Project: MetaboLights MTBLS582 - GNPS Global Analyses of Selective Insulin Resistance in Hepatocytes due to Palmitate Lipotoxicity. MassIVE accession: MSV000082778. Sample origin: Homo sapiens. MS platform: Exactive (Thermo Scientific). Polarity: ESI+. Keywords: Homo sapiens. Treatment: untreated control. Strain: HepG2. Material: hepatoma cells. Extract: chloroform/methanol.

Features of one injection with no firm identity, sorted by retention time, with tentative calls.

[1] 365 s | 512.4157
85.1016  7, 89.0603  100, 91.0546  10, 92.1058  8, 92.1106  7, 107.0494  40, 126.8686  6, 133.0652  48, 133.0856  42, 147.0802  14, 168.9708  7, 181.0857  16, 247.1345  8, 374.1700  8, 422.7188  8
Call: Ion formula probably C26H58NO8+. The call may need more than this one scan.
Candidates for C26H54O8 [M+NH4]+, with the chance of each: Dodecylheptaglycol, CCCCCCCCCCCCOCCOCCOCCOCCOCCOCCOCCO 0.45; other 0.55
Assigned peaks: 85.1016 C6H13+; 89.0603 C4H9O2+; 91.0546 C7H7+; 107.0494 C7H7O+; 133.0652 C9H9O+; 133.0856 C6H13O3+; 147.0802 C10H11O+; 181.0857 C10H13O3+

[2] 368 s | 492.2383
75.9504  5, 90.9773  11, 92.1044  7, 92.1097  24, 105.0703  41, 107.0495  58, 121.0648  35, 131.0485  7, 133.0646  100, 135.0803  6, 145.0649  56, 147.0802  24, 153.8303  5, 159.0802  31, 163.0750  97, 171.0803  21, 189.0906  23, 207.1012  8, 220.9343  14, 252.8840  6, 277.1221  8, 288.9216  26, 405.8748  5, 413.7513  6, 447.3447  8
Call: Fragments with one fitting formula: 145.0649 C10H9O+, 121.0648 C8H9O+, 107.0495 C7H7O+, 105.0703 C8H9+.

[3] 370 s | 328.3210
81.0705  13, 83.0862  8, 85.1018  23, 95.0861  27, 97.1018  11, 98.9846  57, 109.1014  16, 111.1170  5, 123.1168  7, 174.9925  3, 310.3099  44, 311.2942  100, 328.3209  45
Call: The ion is C20H42NO2+.

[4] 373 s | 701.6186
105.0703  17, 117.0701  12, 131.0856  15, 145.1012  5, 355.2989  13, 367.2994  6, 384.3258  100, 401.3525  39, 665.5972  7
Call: Ion formula probably C44H81N2O4+.
Candidates for C44H80N2O4 [M+H]+, with the chance of each: CCCCCCC(O)CCCCCCCCCCC(=O)NCc1cccc(CNC(=O)CCCCCCCCCCC(O)CCCCCC)c1 0.33; other 0.67
Assigned peaks: 105.0703 C8H9+; 117.0701 C9H9+; 131.0856 C10H11+; 145.1012 C11H13+

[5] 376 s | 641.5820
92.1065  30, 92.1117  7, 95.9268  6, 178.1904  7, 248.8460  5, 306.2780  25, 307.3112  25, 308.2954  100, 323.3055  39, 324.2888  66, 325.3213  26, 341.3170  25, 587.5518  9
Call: Ion C38H77N2O5+, likely [M+H]+ of C38H76N2O5; structure open.

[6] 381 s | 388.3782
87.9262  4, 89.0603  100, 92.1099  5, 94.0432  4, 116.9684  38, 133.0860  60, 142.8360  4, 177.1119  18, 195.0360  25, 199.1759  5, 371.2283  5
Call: Fragments with one fitting formula: 133.0860 C6H13O3+, 89.0603 C4H9O2+.

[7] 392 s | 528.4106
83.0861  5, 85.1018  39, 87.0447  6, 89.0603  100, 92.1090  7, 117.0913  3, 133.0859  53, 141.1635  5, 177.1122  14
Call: [M+NH4]+ of C26H54O9; a weak lead is CCCCCCCCCCOCCOCCOCCOCCOCCOCCOCCOCCO or something close to it. Likely class: Organooxygen compounds.
Candidates for C26H54O9 [M+NH4]+, with the chance of each: CCCCCCCCCCOCCOCCOCCOCCOCCOCCOCCOCCO 0.47; CC(C)CCCCCCCOCCOCCOCCOCCOCCOCCOCCOCCO 0.08; CCCCCC(CCC)COCCOCCOCCOCCOCCOCCOCCOCCO 0.04; other 0.41
Assigned peaks: 83.0861 C6H11+; 85.1018 C6H13+; 87.0447 C4H7O2+; 89.0603 C4H9O2+; 133.0859 C6H13O3+; 141.1635 C10H21+; 177.1122 C8H17O4+

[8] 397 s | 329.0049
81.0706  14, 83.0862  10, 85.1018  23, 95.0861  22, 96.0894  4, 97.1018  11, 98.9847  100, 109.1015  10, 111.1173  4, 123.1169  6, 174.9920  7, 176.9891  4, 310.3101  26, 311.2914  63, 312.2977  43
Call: Fragments with one fitting formula: 123.1169 C9H15+, 109.1015 C8H13+, 97.1018 C7H13+, 95.0861 C7H11+, 85.1018 C6H13+, 83.0862 C6H11+, 81.0706 C6H9+.

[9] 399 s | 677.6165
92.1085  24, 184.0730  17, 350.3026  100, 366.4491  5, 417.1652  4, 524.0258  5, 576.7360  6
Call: Ion formula probably C40H82N2NaO4+.

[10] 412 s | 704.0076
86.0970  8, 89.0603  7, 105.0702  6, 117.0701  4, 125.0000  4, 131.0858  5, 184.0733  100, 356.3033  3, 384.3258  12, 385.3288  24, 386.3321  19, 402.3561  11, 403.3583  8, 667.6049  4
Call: Fragments with one fitting formula: 131.0858 C10H11+, 105.0702 C8H9+, 89.0603 C4H9O2+, 86.0970 C5H12N+.

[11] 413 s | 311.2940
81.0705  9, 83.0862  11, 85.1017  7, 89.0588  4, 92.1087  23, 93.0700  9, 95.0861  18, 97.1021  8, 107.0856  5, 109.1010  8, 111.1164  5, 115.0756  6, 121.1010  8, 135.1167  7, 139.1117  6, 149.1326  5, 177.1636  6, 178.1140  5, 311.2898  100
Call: Fragments with one fitting formula: 115.0756 C6H11O2+, 107.0856 C8H11+, 97.1021 C7H13+, 95.0861 C7H11+, 93.0700 C7H9+, 85.1017 C6H13+, 83.0862 C6H11+, 81.0705 C6H9+.

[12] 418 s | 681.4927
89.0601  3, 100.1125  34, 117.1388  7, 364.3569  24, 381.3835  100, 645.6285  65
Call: Fragments with one fitting formula: 117.1388 C6H17N2+, 100.1125 C6H14N+.

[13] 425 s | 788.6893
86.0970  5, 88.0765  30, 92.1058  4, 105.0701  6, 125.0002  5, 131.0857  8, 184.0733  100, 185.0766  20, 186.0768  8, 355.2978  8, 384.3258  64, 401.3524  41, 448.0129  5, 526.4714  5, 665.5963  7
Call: Fragments with one fitting formula: 131.0857 C10H11+, 105.0701 C8H9+, 88.0765 C4H10NO+, 86.0970 C5H12N+.

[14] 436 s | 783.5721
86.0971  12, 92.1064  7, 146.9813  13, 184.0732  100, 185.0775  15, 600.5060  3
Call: Ion formula probably C42H82NNaO8P+. The selected precursor is its M+1 isotope peak.

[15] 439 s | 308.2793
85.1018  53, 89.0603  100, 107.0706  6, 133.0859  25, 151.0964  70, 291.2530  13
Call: [M+NH4]+ of C16H34O4; a weak lead is 2-[2-(2-decoxyethoxy)ethoxy]ethanol, CCCCCCCCCCOCCOCCOCCO or something close to it.
Candidates for C16H34O4 [M+NH4]+, with the chance of each: 2-[2-(2-decoxyethoxy)ethoxy]ethanol, CCCCCCCCCCOCCOCCOCCO 0.44; 2-[2-[2-(8-methylnonoxy)ethoxy]ethoxy]ethanol, CC(C)CCCCCCCOCCOCCOCCO 0.11; other 0.45
Assigned peaks: 85.1018 C6H13+; 107.0706 C4H11O3+; 151.0964 C6H15O4+

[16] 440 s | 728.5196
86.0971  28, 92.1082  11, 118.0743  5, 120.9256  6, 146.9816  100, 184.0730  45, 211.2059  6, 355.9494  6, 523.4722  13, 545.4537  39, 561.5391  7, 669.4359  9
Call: Ion C38H76NNaO8P+, likely [M+Na]+ of C38H76NO8P; structure open. Likely class: Glycerophospholipids.
Assigned peaks: 86.0971 C5H12N+; 146.9816 C2H5NaO4P+; 211.2059 C14H27O+; 523.4722 C31H64NaO4+; 561.5391 C34H74O3P+
